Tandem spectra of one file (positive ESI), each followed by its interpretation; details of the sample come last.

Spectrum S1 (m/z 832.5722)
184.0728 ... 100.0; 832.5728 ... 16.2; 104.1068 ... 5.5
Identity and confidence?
Best ion formula, uncertain: C44H83NO11P+. This scan alone may not settle the call. (p = 0.72). tR 19.1 min.
Candidates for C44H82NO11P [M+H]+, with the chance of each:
p-isopgf2-pc, CCCCCCCCCCCCCCCC(=O)OCC(COP(=O)([O-])OCC[N+](C)(C)C)OC(=O)CCCC=CCC1C(O)CC(O)C1C=CC(O)CCCCC (23%)
CCC=CCC(O)C=CC1OC(O)CC(O)C1CC=CCCCC(=O)OC(COCCCCCCCCCCCCCCCC)COP(=O)([O-])OCC[N+](C)(C)C (3%)
other (74%)
Assigned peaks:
104.1068: C5H14NO+
832.5728: precursor

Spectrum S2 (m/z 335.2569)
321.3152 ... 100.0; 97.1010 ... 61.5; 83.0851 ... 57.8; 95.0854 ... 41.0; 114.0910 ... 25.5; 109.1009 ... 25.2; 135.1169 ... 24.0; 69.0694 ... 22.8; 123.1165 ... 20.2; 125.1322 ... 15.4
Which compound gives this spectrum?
Composition C21H35O3+; not identified further. This scan alone may not settle the call. (p = 0.98). tR 19.0 min.
Candidates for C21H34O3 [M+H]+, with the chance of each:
3-[(Z)-hexadec-7-enyl]-4-methylfuran-2,5-dione, CCCCCCCCC=CCCCCCCC1=C(C)C(=O)OC1=O (6%)
CCCC(C)CC(C)CC(C)C=C(C)c1oc(=O)c(C)c(O)c1C (5%)
other (89%)
Assigned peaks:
69.0694: C5H9+
83.0851: C6H11+
95.0854: C7H11+
97.1010: C7H13+
109.1009: C8H13+
123.1165: C9H15+
125.1322: C9H17+
135.1169: C10H15+

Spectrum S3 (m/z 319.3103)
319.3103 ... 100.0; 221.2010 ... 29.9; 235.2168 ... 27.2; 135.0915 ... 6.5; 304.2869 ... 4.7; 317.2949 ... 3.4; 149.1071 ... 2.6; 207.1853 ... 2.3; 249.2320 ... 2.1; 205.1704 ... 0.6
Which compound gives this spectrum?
Best ion formula, uncertain: C21H39N2+. (p = 0.71). tR 19.1 min.
Assigned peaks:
135.0915: C8H11N2+ (C13H28 lost)
149.1071: C9H13N2+ (C12H26 lost)
207.1853: C13H23N2+ (C8H16 lost)
221.2010: C14H25N2+ (C7H14 lost)
235.2168: C15H27N2+ (C6H12 lost)
249.2320: C16H29N2+ (C5H10 lost)
304.2869: C20H36N2+•
319.3103: precursor

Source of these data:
Organism: Orbicella faveolata
MS platform: impact II
Preparation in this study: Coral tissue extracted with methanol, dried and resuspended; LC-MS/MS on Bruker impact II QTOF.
This injection: setting: ECA; treatment: amoxicillin and epoxy; health: healthy (SCTLD absent); material: coral tissue extract; time: Fall
Title: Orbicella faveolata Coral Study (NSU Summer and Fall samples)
